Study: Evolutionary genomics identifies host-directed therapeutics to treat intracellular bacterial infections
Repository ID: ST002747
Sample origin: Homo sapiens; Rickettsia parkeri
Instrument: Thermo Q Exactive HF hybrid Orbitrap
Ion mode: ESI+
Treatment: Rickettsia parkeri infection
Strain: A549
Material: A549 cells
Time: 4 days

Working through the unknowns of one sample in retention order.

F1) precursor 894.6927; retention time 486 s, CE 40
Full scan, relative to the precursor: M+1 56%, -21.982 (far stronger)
67.055 15 C5H7+
69.071 20 C5H9+
71.074 20
71.087 13 C5H11+
81.071 16 C6H9+
83.087 13 C6H11+
85.102 12 C6H13+
86.097 97 C5H12N+
88.113 4 C5H14N+
95.086 15 C7H11+
97.102 12 C7H13+
102.128 5 C6H16N+
109.102 9 C8H13+
124.026 4
125.001 10
146.982 100 C2H5NaO4P+
184.074 31
301.803 9
689.639 9
711.625 40
835.622 35 C47H89NaO8P+ (C3H9N lost)
894.692 49 C50H98NNaO8P+ (precursor)
ID: Likely formula C50H98NO8P ([M+Na]+, ion C50H98NNaO8P+). Likely class: Glycerophospholipids. Estimated probability 0.79.

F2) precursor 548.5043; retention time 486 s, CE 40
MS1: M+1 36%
57.071 12 C4H9+
69.070 6 C5H9+
71.086 7 C5H11+
107.050 100 C7H7O+
121.066 4 C8H9O+
149.060 45 C9H9O2+
163.113 15 C11H15O+
167.071 19 C9H11O3+
219.178 6
301.783 5
349.906 4
419.352 14
ID: [M+NH4]+ of C35H62O3; probably Irganox 1076, CCCCCCCCCCCCCCCCCCOC(=O)CCc1cc(C(C)(C)C)c(O)c(C(C)(C)C)c1 or a near isomer. Likely class: Fatty Acyls. Estimated probability 0.81.
Candidates for C35H62O3 [M+NH4]+, with the chance of each: Irganox 1076, CCCCCCCCCCCCCCCCCCOC(=O)CCc1cc(C(C)(C)C)c(O)c(C(C)(C)C)c1, p=81%; other, p=19%

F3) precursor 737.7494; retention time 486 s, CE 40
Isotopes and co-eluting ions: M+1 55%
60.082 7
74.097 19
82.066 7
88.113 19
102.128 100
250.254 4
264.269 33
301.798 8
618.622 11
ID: Small ions: 102.128 C6H16N+, 88.113 C5H14N+, 82.066 C5H8N+, 74.097 C4H12N+, 60.082 C3H10N+.

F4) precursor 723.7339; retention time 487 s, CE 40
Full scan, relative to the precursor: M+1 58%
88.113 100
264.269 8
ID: Small ions: 88.113 C5H14N+. Formula candidates: C46H95N2O3+ 0.86. The first would be C46H94N2O3 as [M+H]+.

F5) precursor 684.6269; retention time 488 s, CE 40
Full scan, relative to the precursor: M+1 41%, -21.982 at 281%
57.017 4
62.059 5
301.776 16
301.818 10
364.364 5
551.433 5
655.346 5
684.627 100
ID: Ion formula C43H83NNaO3+; adduct and structure open. Another ion of the same compound would help confirm this.

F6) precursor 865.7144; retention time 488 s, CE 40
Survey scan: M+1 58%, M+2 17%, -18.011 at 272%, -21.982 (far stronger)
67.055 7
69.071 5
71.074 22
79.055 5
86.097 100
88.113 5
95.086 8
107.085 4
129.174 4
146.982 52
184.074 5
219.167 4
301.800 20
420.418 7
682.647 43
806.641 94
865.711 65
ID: Small ions: 95.086 C7H11+, 86.097 C5H12N+, 79.055 C6H7+, 67.055 C5H7+.

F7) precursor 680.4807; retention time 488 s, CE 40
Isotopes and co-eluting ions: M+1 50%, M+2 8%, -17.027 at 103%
55.055 6 C4H7+
57.071 30 C4H9+
59.061 11
67.055 7 C5H7+
71.087 6 C5H11+
81.070 6 C6H9+
82.066 11
88.113 100
91.055 5 C7H7+
95.086 8 C7H11+
102.129 9
109.102 6 C8H13+
250.254 8 C17H32N+
264.270 55 C18H34N+
282.279 8
327.079 45 C18H16O4P+
383.142 30
439.205 46 C26H32O4P+
495.268 45 C30H40O4P+
551.328 10
607.391 35
618.616 15
663.458 28 C42H64O4P+ (NH3 lost)
ID: Tentative composition C42H67NO4P+. Estimated probability 0.55.

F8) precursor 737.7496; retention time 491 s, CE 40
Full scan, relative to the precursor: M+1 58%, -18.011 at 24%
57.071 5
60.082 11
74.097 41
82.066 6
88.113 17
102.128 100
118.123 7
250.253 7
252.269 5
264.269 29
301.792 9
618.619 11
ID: Formula candidates: C47H97N2O3+ 0.76. The first would be C47H96N2O3 as [M+H]+. If C47H97N2O3+: fragments: 118.123 C6H16NO+, 102.128 C6H16N+, 88.113 C5H14N+, 82.066 C5H8N+, 74.097 C4H12N+, 60.082 C3H10N+, 57.071 C4H9+.

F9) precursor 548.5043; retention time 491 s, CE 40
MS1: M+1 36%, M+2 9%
57.071 11 C4H9+
71.087 5 C5H11+
107.050 100 C7H7O+
149.060 37 C9H9O2+
163.112 10
165.819 4
167.070 17 C9H11O3+
267.196 4 C16H27O3+
301.809 12
419.352 9
ID: [M+NH4]+ of C35H62O3; probably Irganox 1076, CCCCCCCCCCCCCCCCCCOC(=O)CCc1cc(C(C)(C)C)c(O)c(C(C)(C)C)c1 or a near isomer. Likely class: Fatty Acyls. Estimated probability 0.78.
Candidates for C35H62O3 [M+NH4]+, with the chance of each: Irganox 1076, CCCCCCCCCCCCCCCCCCOC(=O)CCc1cc(C(C)(C)C)c(O)c(C(C)(C)C)c1, p=78%; other, p=22%

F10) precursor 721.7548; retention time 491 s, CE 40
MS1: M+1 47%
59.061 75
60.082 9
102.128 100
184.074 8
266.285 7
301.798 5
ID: Formula candidates: C47H97N2O2+ 0.89. If C47H97N2O2+: fragment formulas: 266.285 C18H36N+, 102.128 C6H16N+, 60.082 C3H10N+, 59.061 C2H7N2+.

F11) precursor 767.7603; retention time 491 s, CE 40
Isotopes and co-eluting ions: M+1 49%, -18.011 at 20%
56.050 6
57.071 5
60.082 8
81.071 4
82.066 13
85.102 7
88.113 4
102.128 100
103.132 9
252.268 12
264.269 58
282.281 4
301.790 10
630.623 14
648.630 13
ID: Small ions: 102.128 C6H16N+, 85.102 C6H13+, 82.066 C5H8N+.

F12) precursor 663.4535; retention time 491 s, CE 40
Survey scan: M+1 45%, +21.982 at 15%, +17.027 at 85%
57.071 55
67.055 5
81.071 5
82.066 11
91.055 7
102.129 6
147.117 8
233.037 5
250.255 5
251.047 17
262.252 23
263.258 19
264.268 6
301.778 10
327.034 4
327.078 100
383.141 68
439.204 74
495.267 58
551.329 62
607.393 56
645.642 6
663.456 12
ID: Tentative composition C42H64O4P+. The call may need more than this one scan.

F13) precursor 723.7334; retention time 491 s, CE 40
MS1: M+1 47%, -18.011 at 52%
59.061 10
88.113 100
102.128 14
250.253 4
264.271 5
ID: Formula candidates: C46H95N2O3+ 0.88. The first would be C46H94N2O3 as [M+H]+. If C46H95N2O3+: peaks explained: 264.271 C18H34N+, 102.128 C6H16N+, 88.113 C5H14N+, 59.061 C2H7N2+.

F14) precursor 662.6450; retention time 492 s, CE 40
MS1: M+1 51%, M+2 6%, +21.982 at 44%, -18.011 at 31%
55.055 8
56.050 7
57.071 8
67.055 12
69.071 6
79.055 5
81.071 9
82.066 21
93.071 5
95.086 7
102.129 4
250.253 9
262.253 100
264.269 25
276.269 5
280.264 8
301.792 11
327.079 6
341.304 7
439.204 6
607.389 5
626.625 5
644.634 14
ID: Ion formula C43H84NO3+; adduct and structure open. This scan alone may not settle the call.

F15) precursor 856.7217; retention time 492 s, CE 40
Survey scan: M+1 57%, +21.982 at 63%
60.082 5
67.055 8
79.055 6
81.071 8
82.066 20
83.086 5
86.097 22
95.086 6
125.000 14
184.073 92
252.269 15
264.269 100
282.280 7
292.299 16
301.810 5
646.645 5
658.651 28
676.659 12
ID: Small ions: 95.086 C7H11+, 86.097 C5H12N+, 82.066 C5H8N+, 81.071 C6H9+, 79.055 C6H7+, 67.055 C5H7+.

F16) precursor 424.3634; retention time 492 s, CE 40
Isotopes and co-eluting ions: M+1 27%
86.038 6
88.113 100
89.060 13
133.087 6
192.918 5
239.151 15 C10H23O6+
372.780 6
ID: Tentative composition C22H50NO6+. Likely class: Organooxygen compounds. Estimated probability 0.86.
